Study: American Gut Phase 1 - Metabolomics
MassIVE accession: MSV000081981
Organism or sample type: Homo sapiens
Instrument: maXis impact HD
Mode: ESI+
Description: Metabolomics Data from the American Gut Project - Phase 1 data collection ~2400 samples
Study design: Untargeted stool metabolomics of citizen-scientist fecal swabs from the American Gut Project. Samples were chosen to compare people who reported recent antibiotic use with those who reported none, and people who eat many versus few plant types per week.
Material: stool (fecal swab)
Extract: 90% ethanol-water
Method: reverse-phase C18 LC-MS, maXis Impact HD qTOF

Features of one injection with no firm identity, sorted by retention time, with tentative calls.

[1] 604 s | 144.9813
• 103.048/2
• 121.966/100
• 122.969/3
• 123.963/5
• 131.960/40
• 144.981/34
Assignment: Reads as inorganic or metal-containing ion. Estimated probability 0.80.

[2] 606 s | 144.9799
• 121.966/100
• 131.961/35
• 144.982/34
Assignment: Reads as inorganic or metal-containing ion. Estimated probability 0.80.

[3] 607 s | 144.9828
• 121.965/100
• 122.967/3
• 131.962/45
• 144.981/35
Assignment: Reads as inorganic or metal-containing ion. Estimated probability 0.80.

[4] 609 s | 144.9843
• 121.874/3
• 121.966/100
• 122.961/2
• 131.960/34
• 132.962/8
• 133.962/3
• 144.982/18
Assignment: Reads as inorganic or metal-containing ion. A better scan would help confirm this. Estimated probability 0.65.

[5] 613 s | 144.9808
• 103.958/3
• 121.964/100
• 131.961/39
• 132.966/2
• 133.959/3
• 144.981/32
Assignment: Reads as inorganic or metal-containing ion. Estimated probability 0.80.

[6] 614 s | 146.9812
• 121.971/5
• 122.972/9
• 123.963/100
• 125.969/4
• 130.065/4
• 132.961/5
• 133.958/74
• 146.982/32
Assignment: Reads as inorganic or metal-containing ion. Estimated probability 0.80.

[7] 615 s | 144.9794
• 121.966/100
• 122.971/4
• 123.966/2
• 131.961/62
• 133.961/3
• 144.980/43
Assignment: Reads as inorganic or metal-containing ion. Estimated probability 0.80.

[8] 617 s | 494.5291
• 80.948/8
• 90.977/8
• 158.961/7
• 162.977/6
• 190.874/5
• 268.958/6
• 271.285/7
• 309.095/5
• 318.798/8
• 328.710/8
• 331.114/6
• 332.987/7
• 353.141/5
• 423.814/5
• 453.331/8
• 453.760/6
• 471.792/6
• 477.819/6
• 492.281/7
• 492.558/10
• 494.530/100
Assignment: Reads as inorganic or metal-containing ion. Estimated probability 0.65.

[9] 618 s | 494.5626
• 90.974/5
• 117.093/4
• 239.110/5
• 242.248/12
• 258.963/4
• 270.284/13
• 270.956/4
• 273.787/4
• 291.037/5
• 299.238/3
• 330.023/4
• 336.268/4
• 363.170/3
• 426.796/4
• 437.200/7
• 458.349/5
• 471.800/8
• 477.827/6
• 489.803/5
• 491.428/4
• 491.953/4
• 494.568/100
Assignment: Ion formula probably C34H72N+. A better scan would help confirm this.

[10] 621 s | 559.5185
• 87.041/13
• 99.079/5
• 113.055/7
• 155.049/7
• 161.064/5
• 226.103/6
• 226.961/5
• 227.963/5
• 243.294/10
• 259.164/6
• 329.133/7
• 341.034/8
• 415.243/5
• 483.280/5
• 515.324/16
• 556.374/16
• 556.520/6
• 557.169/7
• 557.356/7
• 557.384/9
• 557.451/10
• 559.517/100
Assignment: Ion formula probably C34H68N2NaO2+. This ion alone may not settle the call.

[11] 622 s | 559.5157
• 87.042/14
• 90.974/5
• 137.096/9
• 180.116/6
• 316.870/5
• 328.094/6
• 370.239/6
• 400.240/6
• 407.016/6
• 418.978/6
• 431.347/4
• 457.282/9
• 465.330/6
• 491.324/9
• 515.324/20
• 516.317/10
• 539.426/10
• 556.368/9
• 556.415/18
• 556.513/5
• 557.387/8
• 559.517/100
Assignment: Ion formula probably C34H68N2NaO2+. This ion alone may not settle the call.

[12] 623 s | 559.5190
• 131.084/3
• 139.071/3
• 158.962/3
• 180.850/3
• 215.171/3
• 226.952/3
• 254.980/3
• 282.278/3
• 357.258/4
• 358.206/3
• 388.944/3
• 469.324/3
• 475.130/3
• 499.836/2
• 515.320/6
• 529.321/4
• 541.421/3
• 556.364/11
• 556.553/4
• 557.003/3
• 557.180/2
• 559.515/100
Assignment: The ion is C34H68N2NaO2+. This ion alone may not settle the call.

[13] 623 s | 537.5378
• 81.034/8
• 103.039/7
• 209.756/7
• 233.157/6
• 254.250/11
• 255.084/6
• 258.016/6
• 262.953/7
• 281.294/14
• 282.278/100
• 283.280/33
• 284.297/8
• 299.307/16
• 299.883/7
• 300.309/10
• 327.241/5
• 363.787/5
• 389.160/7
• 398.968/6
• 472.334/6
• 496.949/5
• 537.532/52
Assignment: [M+H]+ of C34H68N2O2; a weak lead is N-[2-(hexadecanoylamino)ethyl]hexadecanamide, CCCCCCCCCCCCCCCC(=O)NCCNC(=O)CCCCCCCCCCCCCCC or something close to it. Likely class: Fatty Acyls. A better scan would help confirm this. Estimated probability 0.63.
Assigned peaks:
537.532 = precursor
299.307 = C18H39N2O+
282.278 = C18H36NO+
281.294 = C18H37N2+
81.034 = C5H5O+
Structure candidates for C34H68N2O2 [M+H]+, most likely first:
N-[2-(hexadecanoylamino)ethyl]hexadecanamide, CCCCCCCCCCCCCCCC(=O)NCCNC(=O)CCCCCCCCCCCCCCC 63%
something else 37%

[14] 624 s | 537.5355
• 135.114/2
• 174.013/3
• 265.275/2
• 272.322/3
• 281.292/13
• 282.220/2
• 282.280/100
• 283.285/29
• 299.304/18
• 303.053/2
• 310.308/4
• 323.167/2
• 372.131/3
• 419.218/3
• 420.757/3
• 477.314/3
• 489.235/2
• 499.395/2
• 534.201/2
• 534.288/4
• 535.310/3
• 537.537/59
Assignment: [M+H]+ of C34H68N2O2; a weak lead is N-[2-(hexadecanoylamino)ethyl]hexadecanamide, CCCCCCCCCCCCCCCC(=O)NCCNC(=O)CCCCCCCCCCCCCCC or something close to it. A better scan would help confirm this. Estimated probability 0.63.
Assigned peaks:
537.537 = precursor
299.304 = C18H39N2O+
282.280 = C18H36NO+
Structure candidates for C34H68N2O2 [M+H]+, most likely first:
N-[2-(hexadecanoylamino)ethyl]hexadecanamide, CCCCCCCCCCCCCCCC(=O)NCCNC(=O)CCCCCCCCCCCCCCC 63%
something else 37%

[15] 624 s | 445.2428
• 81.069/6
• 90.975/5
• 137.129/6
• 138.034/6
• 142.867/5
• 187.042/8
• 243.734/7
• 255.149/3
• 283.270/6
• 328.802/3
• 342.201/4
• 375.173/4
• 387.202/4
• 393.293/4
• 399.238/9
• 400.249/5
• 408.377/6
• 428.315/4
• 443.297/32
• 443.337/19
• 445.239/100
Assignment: Mass differences fit CH2O2 to 399.238. Small ions: 81.069 C6H9+.

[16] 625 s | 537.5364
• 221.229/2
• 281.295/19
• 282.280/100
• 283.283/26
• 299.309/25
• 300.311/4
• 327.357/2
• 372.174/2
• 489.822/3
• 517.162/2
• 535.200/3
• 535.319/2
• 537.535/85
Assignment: [M+H]+ of C34H68N2O2; a weak lead is N-[2-(hexadecanoylamino)ethyl]hexadecanamide, CCCCCCCCCCCCCCCC(=O)NCCNC(=O)CCCCCCCCCCCCCCC or something close to it. A better scan would help confirm this. Estimated probability 0.63.
Assigned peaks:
537.535 = precursor
282.280 = C18H36NO+
281.295 = C18H37N2+
Structure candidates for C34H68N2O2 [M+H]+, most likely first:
N-[2-(hexadecanoylamino)ethyl]hexadecanamide, CCCCCCCCCCCCCCCC(=O)NCCNC(=O)CCCCCCCCCCCCCCC 63%
something else 37%

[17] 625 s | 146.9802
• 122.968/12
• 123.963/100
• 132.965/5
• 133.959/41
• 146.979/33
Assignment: Reads as inorganic or metal-containing ion. Estimated probability 0.80.

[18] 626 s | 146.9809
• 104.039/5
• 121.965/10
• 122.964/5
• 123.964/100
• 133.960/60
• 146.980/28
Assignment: Reads as inorganic or metal-containing ion. Estimated probability 0.80.

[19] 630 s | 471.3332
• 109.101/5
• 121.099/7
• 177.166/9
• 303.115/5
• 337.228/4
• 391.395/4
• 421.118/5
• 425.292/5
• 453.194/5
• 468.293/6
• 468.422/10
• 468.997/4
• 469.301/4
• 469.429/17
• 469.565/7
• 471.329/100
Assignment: Mass differences fit C2H6O to 425.292. Small ions: 109.101 C8H13+.
